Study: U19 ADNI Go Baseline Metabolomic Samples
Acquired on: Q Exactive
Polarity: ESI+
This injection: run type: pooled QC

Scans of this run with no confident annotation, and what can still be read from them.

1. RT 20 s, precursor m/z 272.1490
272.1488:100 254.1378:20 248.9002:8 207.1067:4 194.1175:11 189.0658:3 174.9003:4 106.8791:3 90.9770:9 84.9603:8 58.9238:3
Ion formula probably C13H22NO5+. This scan alone may not settle the call.

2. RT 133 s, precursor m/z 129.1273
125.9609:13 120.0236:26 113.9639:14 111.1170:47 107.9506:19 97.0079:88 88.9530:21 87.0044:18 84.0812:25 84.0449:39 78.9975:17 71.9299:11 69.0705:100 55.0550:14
Mass differences fit H2O to 111.1170. Fragments with one fitting formula: 111.1170 C8H15+, 84.0812 C5H10N+, 69.0705 C5H9+. Often a marker: 84.0812 (lysine or pipecolate immonium); isomers are possible.

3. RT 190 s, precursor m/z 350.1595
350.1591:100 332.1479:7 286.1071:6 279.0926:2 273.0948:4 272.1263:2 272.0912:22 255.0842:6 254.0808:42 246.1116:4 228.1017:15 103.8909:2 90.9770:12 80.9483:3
[M+H]+ of C18H23NO6; best candidate, uncertain: CCOC(=O)C1(C#N)C(c2ccccc2)C(OC)(OC)C1(OC)OC. This scan alone may not settle the call.
Ranked candidates for C18H23NO6 [M+H]+: CCOC(=O)C1(C#N)C(c2ccccc2)C(OC)(OC)C1(OC)OC (64%); other (36%)
Fragment ions: m/z 228.1017 C14H14NO2+; m/z 254.0808 C15H12NO3+ loss of C3H12O3; m/z 272.0912 C15H14NO4+ loss of C3H10O2; m/z 286.1071 C16H16NO4+ loss of C2H8O2; m/z 350.1591 C18H24NO6+ (precursor)

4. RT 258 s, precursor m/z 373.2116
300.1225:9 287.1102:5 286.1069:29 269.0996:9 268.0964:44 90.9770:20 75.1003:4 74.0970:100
Fragments with one fitting formula: 74.0970 C4H12N+. Formula candidates: C21H29N2O4+, score 0.46.

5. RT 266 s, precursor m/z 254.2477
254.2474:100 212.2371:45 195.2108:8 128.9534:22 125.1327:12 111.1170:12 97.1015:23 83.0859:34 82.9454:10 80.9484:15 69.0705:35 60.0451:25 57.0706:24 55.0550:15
C16H32NO+; most likely C16H31NO as [M+H]+. No structure assigned.
Fragment ions: m/z 55.0550 C4H7+; m/z 57.0706 C4H9+; m/z 60.0451 C2H6NO+; m/z 69.0705 C5H9+; m/z 83.0859 C6H11+; m/z 97.1015 C7H13+; m/z 111.1170 C8H15+; m/z 125.1327 C9H17+; m/z 195.2108 C14H27+ loss of C2H5NO; m/z 212.2371 C14H30N+ loss of C2H2O; m/z 254.2474 C16H32NO+ (precursor)

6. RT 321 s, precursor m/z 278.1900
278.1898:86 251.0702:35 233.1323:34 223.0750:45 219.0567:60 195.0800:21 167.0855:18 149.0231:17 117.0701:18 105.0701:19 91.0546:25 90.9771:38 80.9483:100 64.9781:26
Composition C20H24N+; not identified further. Much of the strong signal is not assigned to this ion.

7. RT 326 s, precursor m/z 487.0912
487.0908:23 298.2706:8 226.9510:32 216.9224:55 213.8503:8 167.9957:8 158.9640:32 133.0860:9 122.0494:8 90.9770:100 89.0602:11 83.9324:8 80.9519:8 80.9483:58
Reads as inorganic or metal-containing ion.
